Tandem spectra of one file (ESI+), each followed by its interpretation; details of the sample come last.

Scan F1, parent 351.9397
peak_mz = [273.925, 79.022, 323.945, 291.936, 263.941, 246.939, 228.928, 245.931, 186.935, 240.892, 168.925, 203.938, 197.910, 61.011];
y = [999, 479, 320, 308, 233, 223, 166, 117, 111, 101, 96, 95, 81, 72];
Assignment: Likely inorganic or metal-containing ion. Eluted at 1.1 min.

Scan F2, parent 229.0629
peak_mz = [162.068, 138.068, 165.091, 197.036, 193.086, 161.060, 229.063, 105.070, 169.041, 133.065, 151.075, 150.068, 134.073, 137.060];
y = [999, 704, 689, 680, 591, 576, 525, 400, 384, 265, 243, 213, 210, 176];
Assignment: C11H14ClO3+; most likely C11H13ClO3 as [M+H]+. No structure assigned. Eluted at 1.5 min.
Peak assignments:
- 229.063 precursor
- 197.036 C10H10ClO2+ (loss of CH4O)
- 193.086 C11H13O3+ (loss of HCl)
- 169.041 C9H10ClO+ (loss of C2H4O2)
- 165.091 C10H13O2+ (loss of CHClO)
- 162.068 C10H10O2+•
- 161.060 C10H9O2+ (loss of CH5ClO)
- 151.075 C9H11O2+ (loss of C2H3ClO)
- 150.068 C9H10O2+•
- 138.068 C8H10O2+•
- 137.060 C8H9O2+ (loss of C3H5ClO)
- 134.073 C9H10O+•
- 133.065 C9H9O+ (loss of C2H5ClO2)
- 105.070 C8H9+
Chance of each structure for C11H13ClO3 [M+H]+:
- 3-chloro-2-(3,4-dimethoxyphenyl)propanal, COc1ccc(C(C=O)CCl)cc1OC, p=8%
- 1-chloro-3-(3,4-dimethoxyphenyl)propan-2-one, COc1ccc(CC(=O)CCl)cc1OC, p=7%
- COc1ccc(C2OC2CCl)cc1OC (in silico), p=4%
- something else, p=81%

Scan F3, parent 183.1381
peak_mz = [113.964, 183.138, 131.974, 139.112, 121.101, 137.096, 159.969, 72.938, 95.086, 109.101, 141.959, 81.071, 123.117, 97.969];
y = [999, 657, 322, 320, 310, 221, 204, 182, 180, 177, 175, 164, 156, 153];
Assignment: C11H19O2+; most likely C11H18O2 as [M+H]+. No structure assigned. Eluted at 1.8 min.

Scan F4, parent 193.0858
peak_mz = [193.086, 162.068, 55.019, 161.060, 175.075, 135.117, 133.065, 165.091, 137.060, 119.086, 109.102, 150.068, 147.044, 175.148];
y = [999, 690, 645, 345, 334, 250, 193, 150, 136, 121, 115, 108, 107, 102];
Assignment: [M+H]+ of C11H12O3; best candidate, uncertain: 3,4-dimethoxy cinnamaldehyde, COc1ccc(C=CC=O)cc1OC. Eluted at 2.2 min.
Peak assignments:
- 193.086 precursor
- 175.075 C11H11O2+ (loss of H2O)
- 165.091 C10H13O2+ (loss of CO)
- 162.068 C10H10O2+•
- 161.060 C10H9O2+ (loss of CH4O)
- 150.068 C9H10O2+•
- 147.044 C9H7O2+ (loss of C2H6O)
- 137.060 C8H9O2+ (loss of C3H4O)
- 133.065 C9H9O+ (loss of C2H4O2)
- 119.086 C9H11+ (loss of C2H2O3)
- 109.102 C8H13+ (loss of C3O3)
- 55.019 C3H3O+
Chance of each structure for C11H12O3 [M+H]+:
- 3,4-dimethoxy cinnamaldehyde, COc1ccc(C=CC=O)cc1OC, p=62%
- something else, p=38%

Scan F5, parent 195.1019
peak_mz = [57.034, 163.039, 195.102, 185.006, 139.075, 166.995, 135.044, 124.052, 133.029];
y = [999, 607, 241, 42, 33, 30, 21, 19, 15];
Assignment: C11H15O3+; most likely C11H14O3 as [M+H]+. No structure assigned. Class: Organooxygen compounds. Eluted at 2.5 min.
Peak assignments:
- 195.102 precursor
- 57.034 C3H5O+

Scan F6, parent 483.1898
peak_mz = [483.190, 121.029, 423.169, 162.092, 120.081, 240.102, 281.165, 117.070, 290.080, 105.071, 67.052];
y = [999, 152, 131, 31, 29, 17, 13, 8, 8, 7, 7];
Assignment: Losses from the precursor: C2H4O2 to 423.169. Fragments with one fitting formula: 120.081 C8H10N+, 117.070 C9H9+. Often a marker: 120.081 (phenylalanine immonium); isomers are possible. Candidate ion formulas, none certain: C27H28N2NaO5+ 0.09. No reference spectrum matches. Eluted at 3.2 min.

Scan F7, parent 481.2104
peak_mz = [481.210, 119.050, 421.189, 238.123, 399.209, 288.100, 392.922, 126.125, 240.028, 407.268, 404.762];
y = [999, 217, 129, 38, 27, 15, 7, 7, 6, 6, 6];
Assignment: C28H30N2NaO4+; most likely C28H30N2O4 as [M+Na]+. No structure assigned. This ion alone may not settle the call. Eluted at 4.0 min.
Peak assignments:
- 481.210 precursor
- 421.189 C26H26N2NaO2+ (loss of C2H4O2)
- 399.209 C26H27N2O2+ (loss of C2H3NaO2)
- 288.100 C17H15NNaO2+
- 238.123 C16H16NO+
- 119.050 C8H7O+

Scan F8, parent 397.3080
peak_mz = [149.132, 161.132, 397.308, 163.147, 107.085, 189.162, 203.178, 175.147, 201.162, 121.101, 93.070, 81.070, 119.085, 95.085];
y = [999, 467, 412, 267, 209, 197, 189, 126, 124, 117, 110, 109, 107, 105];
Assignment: Fragments with one fitting formula: 119.085 C9H11+, 107.085 C8H11+, 95.085 C7H11+, 93.070 C7H9+, 81.070 C6H9+. No confident formula. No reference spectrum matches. Eluted at 4.5 min.

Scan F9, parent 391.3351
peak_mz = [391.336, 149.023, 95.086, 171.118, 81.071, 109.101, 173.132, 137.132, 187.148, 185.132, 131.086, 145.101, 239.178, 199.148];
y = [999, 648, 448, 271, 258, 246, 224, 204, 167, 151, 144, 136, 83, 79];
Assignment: Tentative composition C29H43+. This ion alone may not settle the call. Eluted at 4.5 min.
Peak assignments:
- 391.336 precursor
- 199.148 C15H19+
- 187.148 C14H19+
- 185.132 C14H17+
- 173.132 C13H17+
- 171.118 C13H15+
- 145.101 C11H13+
- 137.132 C10H17+
- 131.086 C10H11+
- 109.101 C8H13+
- 95.086 C7H11+
- 81.071 C6H9+

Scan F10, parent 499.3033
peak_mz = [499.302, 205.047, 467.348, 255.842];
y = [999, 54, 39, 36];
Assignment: Tentative composition C28H44NaO6+. Eluted at 4.9 min.

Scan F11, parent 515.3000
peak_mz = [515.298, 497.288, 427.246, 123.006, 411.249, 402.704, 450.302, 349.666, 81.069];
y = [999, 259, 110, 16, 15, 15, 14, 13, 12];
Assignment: Candidate ion formulas, none certain: C29H40N4NaO3+ 0.09. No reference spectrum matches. Eluted at 5.0 min.

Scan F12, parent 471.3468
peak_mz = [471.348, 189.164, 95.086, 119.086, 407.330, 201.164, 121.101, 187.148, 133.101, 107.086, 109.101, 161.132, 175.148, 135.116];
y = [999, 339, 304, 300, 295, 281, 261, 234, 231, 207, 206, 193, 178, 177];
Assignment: Likely enoxolone, CC1(C(=O)O)CCC2(C)CCC3(C)C(=CC(=O)C4C5(C)CCC(O)C(C)(C)C5CCC43C)C2C1 (C30H46O4, [M+H]+). Class: Prenol lipids. Eluted at 5.1 min.
Peak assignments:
- 471.348 precursor
- 407.330 C29H43O+ (loss of CH2O2 + H2O)
- 201.164 C15H21+
- 189.164 C14H21+
- 187.148 C14H19+
- 175.148 C13H19+
- 161.132 C12H17+
- 135.116 C10H15+
- 133.101 C10H13+
- 121.101 C9H13+
- 119.086 C9H11+
- 109.101 C8H13+
- 107.086 C8H11+
- 95.086 C7H11+
Chance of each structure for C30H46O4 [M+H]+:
- enoxolone, CC1(C(=O)O)CCC2(C)CCC3(C)C(=CC(=O)C4C5(C)CCC(O)C(C)(C)C5CCC43C)C2C1, p=84%
- something else, p=16%

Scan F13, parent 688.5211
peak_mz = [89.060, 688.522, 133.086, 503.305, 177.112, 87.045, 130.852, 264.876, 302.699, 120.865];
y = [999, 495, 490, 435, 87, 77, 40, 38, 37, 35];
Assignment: C34H74NO12+; most likely C34H70O12 as [M+NH4]+. No structure assigned. Class: Organooxygen compounds. Eluted at 5.2 min.
Peak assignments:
- 688.522 precursor
- 503.305 C22H47O12+
- 177.112 C8H17O4+
- 133.086 C6H13O3+
- 89.060 C4H9O2+
- 87.045 C4H7O2+
Chance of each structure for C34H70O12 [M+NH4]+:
- CCCCCCCCCCCCOCCOCCOCCOCCOCCOCCOCCOCCOCCOCCOCCO, p=36%
- CCCCCCCCCCC(C)OCCOCCOCCOCCOCCOCCOCCOCCOCCOCCOCCO (in silico), p=4%
- something else, p=60%

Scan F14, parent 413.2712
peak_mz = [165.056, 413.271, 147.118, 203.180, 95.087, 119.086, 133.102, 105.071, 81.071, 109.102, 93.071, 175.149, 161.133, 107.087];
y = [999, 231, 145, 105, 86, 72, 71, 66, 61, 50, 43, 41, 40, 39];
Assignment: Fragments with one fitting formula: 147.118 C11H15+, 133.102 C10H13+, 119.086 C9H11+, 109.102 C8H13+, 105.071 C8H9+. Candidate ion formulas, none certain: C23H41O4S+ 0.18. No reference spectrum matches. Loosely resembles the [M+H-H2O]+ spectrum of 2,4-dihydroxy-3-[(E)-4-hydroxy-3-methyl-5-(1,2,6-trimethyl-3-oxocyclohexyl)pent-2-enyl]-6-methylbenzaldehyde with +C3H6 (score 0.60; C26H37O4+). Eluted at 5.3 min.

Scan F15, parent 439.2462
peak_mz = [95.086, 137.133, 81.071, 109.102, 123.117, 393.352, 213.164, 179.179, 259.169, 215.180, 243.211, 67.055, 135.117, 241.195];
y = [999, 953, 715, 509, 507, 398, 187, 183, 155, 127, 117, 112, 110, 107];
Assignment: Fragments with one fitting formula: 137.133 C10H17+, 135.117 C10H15+, 123.117 C9H15+, 109.102 C8H13+, 95.086 C7H11+, 81.071 C6H9+, 67.055 C5H7+. Candidate ion formulas, none certain: C20H40O8P+ 0.46; C27H35O5+ 0.16. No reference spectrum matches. Eluted at 5.4 min.

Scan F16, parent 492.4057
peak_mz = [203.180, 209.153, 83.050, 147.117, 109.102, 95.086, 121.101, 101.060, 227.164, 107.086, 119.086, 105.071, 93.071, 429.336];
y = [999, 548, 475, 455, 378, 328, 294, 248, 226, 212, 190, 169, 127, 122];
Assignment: Tentative composition C30H54NO4+. Eluted at 5.8 min.
Peak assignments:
- 429.336 C28H45O3+ (loss of C2H9NO)
- 227.164 C13H23O3+
- 203.180 C15H23+
- 147.117 C11H15+
- 121.101 C9H13+
- 119.086 C9H11+
- 109.102 C8H13+
- 107.086 C8H11+
- 105.071 C8H9+
- 101.060 C5H9O2+
- 95.086 C7H11+
- 93.071 C7H9+
- 83.050 C5H7O+

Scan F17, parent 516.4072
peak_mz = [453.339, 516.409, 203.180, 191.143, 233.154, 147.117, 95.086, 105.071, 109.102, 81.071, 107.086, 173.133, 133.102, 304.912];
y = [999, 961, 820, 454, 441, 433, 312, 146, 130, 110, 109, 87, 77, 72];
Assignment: C32H54NO4+; most likely C32H50O4 as [M+NH4]+. No structure assigned. This scan alone may not settle the call. Eluted at 6.2 min.
Peak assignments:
- 516.409 precursor
- 453.339 C30H45O3+ (loss of C2H9NO)
- 233.154 C15H21O2+
- 203.180 C15H23+
- 191.143 C13H19O+
- 173.133 C13H17+
- 147.117 C11H15+
- 133.102 C10H13+
- 109.102 C8H13+
- 107.086 C8H11+
- 105.071 C8H9+
- 95.086 C7H11+
- 81.071 C6H9+

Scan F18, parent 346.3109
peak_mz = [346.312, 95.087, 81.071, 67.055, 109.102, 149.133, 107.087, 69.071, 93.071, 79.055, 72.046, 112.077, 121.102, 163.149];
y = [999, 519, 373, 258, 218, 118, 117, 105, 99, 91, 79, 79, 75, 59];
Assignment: C23H40NO+; most likely C23H39NO as [M+H]+. No structure assigned. Eluted at 6.3 min.
Peak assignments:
- 346.312 precursor
- 163.149 C12H19+
- 149.133 C11H17+
- 121.102 C9H13+
- 112.077 C6H10NO+
- 109.102 C8H13+
- 107.087 C8H11+
- 95.087 C7H11+
- 93.071 C7H9+
- 79.055 C6H7+

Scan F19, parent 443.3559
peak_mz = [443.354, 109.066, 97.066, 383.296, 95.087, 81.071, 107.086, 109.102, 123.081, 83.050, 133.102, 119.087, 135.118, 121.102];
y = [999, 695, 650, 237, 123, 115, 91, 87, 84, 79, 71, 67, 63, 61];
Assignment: Fragments with one fitting formula: 135.118 C10H15+, 133.102 C10H13+, 123.081 C8H11O+, 121.102 C9H13+, 119.087 C9H11+, 109.102 C8H13+, 109.066 C7H9O+, 107.086 C8H11+, 97.066 C6H9O+. No confident formula. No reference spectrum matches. Eluted at 6.3 min.

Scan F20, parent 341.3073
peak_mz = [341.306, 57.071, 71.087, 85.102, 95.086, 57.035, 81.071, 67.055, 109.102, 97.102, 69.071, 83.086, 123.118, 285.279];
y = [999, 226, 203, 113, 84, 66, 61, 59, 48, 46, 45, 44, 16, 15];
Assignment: Probably MG 18:0, C21H42O4, as [M+H-H2O]+. Eluted at 6.6 min.
Peak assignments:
- 341.306 precursor
- 285.279 C18H37O2+ (loss of C3H4O)
- 123.118 C9H15+
- 109.102 C8H13+
- 97.102 C7H13+
- 95.086 C7H11+
- 85.102 C6H13+
- 83.086 C6H11+
- 81.071 C6H9+
- 71.087 C5H11+
- 69.071 C5H9+
- 67.055 C5H7+
- 57.071 C4H9+

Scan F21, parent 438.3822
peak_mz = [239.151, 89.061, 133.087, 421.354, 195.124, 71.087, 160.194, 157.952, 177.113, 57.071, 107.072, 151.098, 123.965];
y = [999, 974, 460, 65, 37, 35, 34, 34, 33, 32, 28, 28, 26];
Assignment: C23H52NO6+; most likely C23H48O6 as [M+NH4]+. No structure assigned. Class: Organooxygen compounds. Eluted at 6.6 min.
Peak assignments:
- 421.354 C23H49O6+ (loss of NH3)
- 239.151 C10H23O6+
Chance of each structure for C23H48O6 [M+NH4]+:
- 2-[2-[2-[2-(2-tridecoxyethoxy)ethoxy]ethoxy]ethoxy]ethanol, CCCCCCCCCCCCCOCCOCCOCCOCCOCCO, p=20%
- CCCCCCCCCCCC(C)OCCOCCOCCOCCOCCO (in silico), p=11%
- something else, p=69%

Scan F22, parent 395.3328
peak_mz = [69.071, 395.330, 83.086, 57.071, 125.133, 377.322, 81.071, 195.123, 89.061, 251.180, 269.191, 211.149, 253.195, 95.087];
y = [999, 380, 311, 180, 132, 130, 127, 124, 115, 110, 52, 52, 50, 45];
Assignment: C28H43O+; most likely C28H42O as [M+H]+. No structure assigned. Class: Steroids and steroid derivatives. Eluted at 6.7 min.
Peak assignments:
- 395.330 precursor
- 377.322 C28H41+ (loss of H2O)
- 269.191 C19H25O+
- 253.195 C19H25+
- 251.180 C19H23+
- 211.149 C16H19+
- 125.133 C9H17+
- 95.087 C7H11+
- 83.086 C6H11+
- 81.071 C6H9+
- 69.071 C5H9+
- 57.071 C4H9+
Chance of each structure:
- CC(C)C(C)C=CC(C)C1CC=C2C3=C(CCC21C)C1(C)CCC(O)CC1=CC3 as [M+H]+, p=23%
- Cerevisterol, CC(C)C(C)C=CC(C)C1CCC2C3=CC(O)C4(O)CC(O)CCC4(C)C3CCC21C as [M+H-2H2O]+, p=14%
- something else, p=63%

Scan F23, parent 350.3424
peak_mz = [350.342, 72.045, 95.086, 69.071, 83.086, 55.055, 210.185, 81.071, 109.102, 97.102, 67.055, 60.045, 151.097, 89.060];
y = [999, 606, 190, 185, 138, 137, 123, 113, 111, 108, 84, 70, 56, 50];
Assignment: Tentative composition C23H44NO+. Eluted at 6.9 min.
Peak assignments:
- 350.342 precursor
- 210.185 C13H24NO+
- 109.102 C8H13+
- 97.102 C7H13+
- 95.086 C7H11+
- 83.086 C6H11+
- 81.071 C6H9+
- 72.045 C3H6NO+
- 69.071 C5H9+
- 67.055 C5H7+
- 60.045 C2H6NO+
- 55.055 C4H7+

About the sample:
Organism or sample type: Ocimum tenuiflorum
Instrument: Q Exactive
This injection: material: leaves; method: Q Exactive, reverse phase C18, ESI positive; extract: ethyl acetate (100%)
Project: sdiv ecometabolomics toydataset
